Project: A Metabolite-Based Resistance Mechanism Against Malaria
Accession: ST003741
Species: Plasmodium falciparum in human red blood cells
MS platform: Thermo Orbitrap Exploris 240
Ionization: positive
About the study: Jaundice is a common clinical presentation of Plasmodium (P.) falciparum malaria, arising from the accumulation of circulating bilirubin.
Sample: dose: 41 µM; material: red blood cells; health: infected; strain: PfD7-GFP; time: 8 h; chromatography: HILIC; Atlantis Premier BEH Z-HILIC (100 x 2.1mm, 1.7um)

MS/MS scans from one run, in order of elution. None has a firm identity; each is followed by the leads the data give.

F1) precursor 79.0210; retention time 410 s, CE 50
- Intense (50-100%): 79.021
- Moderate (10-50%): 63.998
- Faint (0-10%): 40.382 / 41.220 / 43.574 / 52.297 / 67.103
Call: Composition C2H7OS+; not identified further. A better scan would help confirm this.

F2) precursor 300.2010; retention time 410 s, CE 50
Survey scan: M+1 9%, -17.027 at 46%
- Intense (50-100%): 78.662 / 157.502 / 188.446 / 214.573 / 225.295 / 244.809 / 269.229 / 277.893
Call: Best ion formula, uncertain: C12H30NO7+. This ion alone may not settle the call. Much of the strong signal is not assigned to this ion.

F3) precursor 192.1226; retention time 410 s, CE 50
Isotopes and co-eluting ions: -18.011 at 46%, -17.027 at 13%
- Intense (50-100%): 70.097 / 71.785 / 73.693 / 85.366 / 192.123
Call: Composition C8H18NO4+; not identified further. A better scan would help confirm this. Much of the strong signal is not assigned to this ion.

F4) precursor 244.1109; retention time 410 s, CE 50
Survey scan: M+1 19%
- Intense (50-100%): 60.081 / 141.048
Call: Composition C10H18N3O2S+; not identified further. Confidence 0.98.
Chance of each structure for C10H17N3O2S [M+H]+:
S-methyl-ergothioneine, CSc1ncc(CC(C(=O)[O-])[N+](C)(C)C)[nH]1: 0.46
not listed: 0.54
Peak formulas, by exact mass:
m/z 60.081 C3H10N+
m/z 141.048 C6H9N2S+

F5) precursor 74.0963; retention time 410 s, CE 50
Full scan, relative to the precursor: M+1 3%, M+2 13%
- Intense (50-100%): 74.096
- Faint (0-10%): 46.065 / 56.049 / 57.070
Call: Composition C4H12N+; not identified further. Confidence 1.00.
Peak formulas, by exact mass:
m/z 46.065 C2H8N+ (C2H4 lost)
m/z 57.070 C4H9+ (NH3 lost)
m/z 74.096 C4H12N+ (precursor)

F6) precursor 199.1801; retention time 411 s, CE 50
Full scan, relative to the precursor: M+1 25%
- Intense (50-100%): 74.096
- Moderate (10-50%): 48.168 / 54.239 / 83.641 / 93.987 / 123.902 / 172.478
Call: C11H23N2O+; most likely C11H22N2O as [M+H]+. No structure assigned. Much of the strong signal is not assigned to this ion.

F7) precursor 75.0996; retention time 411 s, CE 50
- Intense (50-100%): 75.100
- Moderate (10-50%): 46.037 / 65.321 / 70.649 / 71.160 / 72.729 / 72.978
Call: Composition C4H12N+; not identified further. The selected precursor is its M+1 isotope peak.

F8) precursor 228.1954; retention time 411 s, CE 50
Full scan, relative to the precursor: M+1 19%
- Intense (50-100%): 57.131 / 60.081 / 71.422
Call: Composition C13H26NO2+; not identified further. A better scan would help confirm this.

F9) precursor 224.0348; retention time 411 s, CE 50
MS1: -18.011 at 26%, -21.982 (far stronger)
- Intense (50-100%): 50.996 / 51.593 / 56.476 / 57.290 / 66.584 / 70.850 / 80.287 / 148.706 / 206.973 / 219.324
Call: Composition C8H11NNaO3S+; not identified further. This ion alone may not settle the call. Much of the strong signal is not assigned to this ion.

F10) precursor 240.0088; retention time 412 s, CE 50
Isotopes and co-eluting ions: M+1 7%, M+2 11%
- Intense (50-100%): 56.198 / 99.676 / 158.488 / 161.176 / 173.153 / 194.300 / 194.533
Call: Composition C8H11KNO3S+; not identified further. This ion alone may not settle the call. Much of the strong signal is not assigned to this ion.

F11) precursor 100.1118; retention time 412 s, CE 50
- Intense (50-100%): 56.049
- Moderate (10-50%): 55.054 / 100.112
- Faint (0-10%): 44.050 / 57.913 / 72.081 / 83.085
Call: [M+H]+ of C6H13N; best candidate, uncertain: Cyclohexylamine, NC1CCCCC1. Confidence 0.57. The spectrum may be mixed.
Chance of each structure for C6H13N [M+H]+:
Cyclohexylamine, NC1CCCCC1: 0.57
not listed: 0.43
Peak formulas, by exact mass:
m/z 44.050 C2H6N+ (C4H8 lost)
m/z 55.054 C4H7+ (C2H7N lost)
m/z 56.049 C3H6N+ (C3H8 lost)
m/z 72.081 C4H10N+ (C2H4 lost)
m/z 83.085 C6H11+ (NH3 lost)
m/z 100.112 C6H14N+ (precursor)

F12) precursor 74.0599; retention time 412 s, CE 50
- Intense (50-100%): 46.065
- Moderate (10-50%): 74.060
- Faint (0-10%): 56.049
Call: [M+H]+ of C3H7NO; best candidate, uncertain: Dimethylformamide, CN(C)C=O. Confidence 0.53. The spectrum may be mixed.
Chance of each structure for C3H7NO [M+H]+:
Dimethylformamide, CN(C)C=O: 0.53
N-Methylacetamide, CNC(C)=O: 0.13
Aminoacetone, CC(=O)CN: 0.04
Propanamide, CCC(N)=O: 0.03
not listed: 0.27
Peak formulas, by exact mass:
m/z 46.065 C2H8N+ (CO lost)
m/z 56.049 C3H6N+ (H2O lost)
m/z 74.060 C3H8NO+ (precursor)

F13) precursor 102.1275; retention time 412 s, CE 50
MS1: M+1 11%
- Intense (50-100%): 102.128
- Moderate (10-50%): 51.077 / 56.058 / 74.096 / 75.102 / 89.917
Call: C6H16N+; most likely C6H15N as [M+H]+. No structure assigned.

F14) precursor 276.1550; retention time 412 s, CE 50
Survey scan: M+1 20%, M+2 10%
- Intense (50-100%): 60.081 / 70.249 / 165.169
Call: Best ion formula, uncertain: C11H22N3O5+. A better scan would help confirm this. Much of the strong signal is not assigned to this ion.

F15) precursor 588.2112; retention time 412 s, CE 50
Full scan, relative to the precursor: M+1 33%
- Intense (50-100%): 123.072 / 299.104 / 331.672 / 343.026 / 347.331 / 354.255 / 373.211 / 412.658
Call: Composition C26H32FN7O6P+; not identified further. A better scan would help confirm this. Much of the strong signal is not assigned to this ion.

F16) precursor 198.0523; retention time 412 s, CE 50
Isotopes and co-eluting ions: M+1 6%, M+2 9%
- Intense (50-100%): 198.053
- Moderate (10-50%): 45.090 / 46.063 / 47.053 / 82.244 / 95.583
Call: Composition C7H13KNO3+; not identified further. This ion alone may not settle the call.

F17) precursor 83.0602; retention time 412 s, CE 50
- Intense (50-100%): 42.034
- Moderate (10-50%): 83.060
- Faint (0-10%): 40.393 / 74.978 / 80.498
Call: Composition C4H7N2+; not identified further. A better scan would help confirm this. Confidence 0.97.
Peak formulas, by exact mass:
m/z 42.034 C2H4N+ (C2H3N lost)
m/z 83.060 C4H7N2+ (precursor)

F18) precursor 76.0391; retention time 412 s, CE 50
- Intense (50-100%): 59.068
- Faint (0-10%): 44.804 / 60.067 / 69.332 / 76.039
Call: Best ion formula, uncertain: C2H6NO2+. A better scan would help confirm this. The spectrum may be mixed.

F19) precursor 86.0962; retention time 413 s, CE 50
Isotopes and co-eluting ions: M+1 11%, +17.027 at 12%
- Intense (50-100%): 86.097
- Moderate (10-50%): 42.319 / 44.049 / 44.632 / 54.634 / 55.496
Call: Composition C5H12N+; not identified further. A better scan would help confirm this.

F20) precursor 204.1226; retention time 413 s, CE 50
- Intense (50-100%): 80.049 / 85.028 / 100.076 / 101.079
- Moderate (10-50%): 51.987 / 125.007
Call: Composition C9H18NO4+; not identified further. Confidence 0.98. The spectrum may be mixed.
Peak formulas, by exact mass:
m/z 80.049 C5H6N+
m/z 85.028 C4H5O2+
m/z 100.076 C5H10NO+

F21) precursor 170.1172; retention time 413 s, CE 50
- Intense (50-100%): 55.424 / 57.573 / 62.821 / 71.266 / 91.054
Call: Best ion formula, uncertain: C9H16NO2+. A better scan would help confirm this. Much of the strong signal is not assigned to this ion.

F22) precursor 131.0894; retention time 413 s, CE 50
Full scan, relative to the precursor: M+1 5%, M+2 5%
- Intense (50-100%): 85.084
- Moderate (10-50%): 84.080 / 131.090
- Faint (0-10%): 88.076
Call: Composition C6H12NO2+; not identified further. The selected precursor is its M+1 isotope peak.

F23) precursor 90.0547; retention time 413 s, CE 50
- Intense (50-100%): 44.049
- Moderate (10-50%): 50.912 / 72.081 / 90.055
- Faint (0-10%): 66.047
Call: C3H8NO2+; most likely C3H7NO2 as [M+H]+. No structure assigned. Confidence 0.84.
Chance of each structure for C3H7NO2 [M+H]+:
Sarcosine, CNCC(=O)O: 0.34
beta-Alanine, NCCC(=O)O: 0.03
not listed: 0.63
Peak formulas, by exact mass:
m/z 44.049 C2H6N+ (CH2O2 lost)
m/z 90.055 C3H8NO2+ (precursor)

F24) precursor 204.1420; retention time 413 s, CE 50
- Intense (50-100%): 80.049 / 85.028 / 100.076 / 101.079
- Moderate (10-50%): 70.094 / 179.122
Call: Composition C9H19N2O3+; not identified further. The selected precursor is its M+1 isotope peak. Confidence 0.98. The spectrum may be mixed.

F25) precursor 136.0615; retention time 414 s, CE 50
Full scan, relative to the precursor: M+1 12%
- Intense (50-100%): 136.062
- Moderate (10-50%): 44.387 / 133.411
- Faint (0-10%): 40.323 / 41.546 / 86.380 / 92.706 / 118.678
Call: Composition C5H6N5+; not identified further. A better scan would help confirm this.

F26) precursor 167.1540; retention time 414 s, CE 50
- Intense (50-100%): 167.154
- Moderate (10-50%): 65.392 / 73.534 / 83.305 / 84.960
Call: Best ion formula, uncertain: C10H19N2+. This ion alone may not settle the call. Much of the strong signal is not assigned to this ion. The spectrum may be mixed.

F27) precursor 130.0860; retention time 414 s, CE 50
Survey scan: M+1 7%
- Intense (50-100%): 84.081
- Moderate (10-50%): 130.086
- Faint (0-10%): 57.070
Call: C6H12NO2+; most likely C6H11NO2 as [M+H]+. No structure assigned. Confidence 0.84.
Chance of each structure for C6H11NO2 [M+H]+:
Pipecolic acid, O=C(O)C1CCCCN1: 0.34
not listed: 0.66
Peak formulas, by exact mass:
m/z 84.081 C5H10N+ (CH2O2 lost)
m/z 130.086 C6H12NO2+ (precursor)

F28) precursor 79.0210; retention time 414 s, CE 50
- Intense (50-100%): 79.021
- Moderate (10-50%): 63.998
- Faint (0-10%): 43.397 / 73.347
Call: Composition C2H7OS+; not identified further. A better scan would help confirm this. Confidence 0.98.
Chance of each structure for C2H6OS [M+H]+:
Dimethyl sulfoxide, C[S+](C)[O-]: 0.18
2-Mercaptoethanol, OCCS: 0.03
not listed: 0.79

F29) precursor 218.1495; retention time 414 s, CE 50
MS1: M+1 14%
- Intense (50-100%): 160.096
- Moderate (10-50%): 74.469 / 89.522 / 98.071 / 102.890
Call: Best ion formula, uncertain: C9H20N3O3+. Confidence 0.51.
Peak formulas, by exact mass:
m/z 98.071 C4H8N3+
m/z 160.096 C7H14NO3+ (C2H6N2 lost)

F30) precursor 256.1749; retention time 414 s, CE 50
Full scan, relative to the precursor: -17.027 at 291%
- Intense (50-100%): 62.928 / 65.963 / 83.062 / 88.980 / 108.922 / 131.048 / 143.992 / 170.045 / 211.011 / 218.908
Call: Composition C10H26NO6+; not identified further. This ion alone may not settle the call. Much of the strong signal is not assigned to this ion.

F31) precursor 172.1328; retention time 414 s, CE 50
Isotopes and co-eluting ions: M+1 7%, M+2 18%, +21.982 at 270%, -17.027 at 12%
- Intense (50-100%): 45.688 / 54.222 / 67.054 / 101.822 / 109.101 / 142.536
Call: Composition C9H18NO2+; not identified further. Much of the strong signal is not assigned to this ion.

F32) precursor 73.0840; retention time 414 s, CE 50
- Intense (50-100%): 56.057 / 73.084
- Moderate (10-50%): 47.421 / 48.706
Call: Composition C4H10N+; not identified further. The selected precursor is its M+1 isotope peak.

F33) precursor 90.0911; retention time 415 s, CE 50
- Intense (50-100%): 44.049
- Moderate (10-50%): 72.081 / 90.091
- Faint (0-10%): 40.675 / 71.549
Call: C4H12NO+; most likely C4H11NO as [M+H]+. No structure assigned. Confidence 0.99. The spectrum may be mixed.
Chance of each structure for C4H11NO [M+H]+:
2-(ethylamino)ethanol, CCNCCO: 0.27
Dimethylethanolamine, CN(C)CCO: 0.25
3-(methylamino)propan-1-ol, CNCCCO: 0.05
not listed: 0.43
Peak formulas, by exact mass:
m/z 44.049 C2H6N+ (C2H6O lost)
m/z 72.081 C4H10N+ (H2O lost)
m/z 90.091 C4H12NO+ (precursor)

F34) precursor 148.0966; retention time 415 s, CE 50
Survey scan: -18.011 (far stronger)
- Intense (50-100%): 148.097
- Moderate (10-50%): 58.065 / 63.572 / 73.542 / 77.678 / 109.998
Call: Composition C6H14NO3+; not identified further. A better scan would help confirm this.
